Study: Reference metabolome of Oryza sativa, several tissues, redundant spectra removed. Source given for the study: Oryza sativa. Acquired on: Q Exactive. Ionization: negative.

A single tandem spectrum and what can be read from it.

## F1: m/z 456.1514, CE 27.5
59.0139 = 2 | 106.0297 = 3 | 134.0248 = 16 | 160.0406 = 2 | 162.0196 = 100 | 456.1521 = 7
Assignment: Tentative formulas, best first: C20H26NO11-, score 0.78; C21H30NO6S2-, score 0.10; C24H27ClN3O2S-, score 0.09. The first would be C20H27NO11 as [M-H]-.
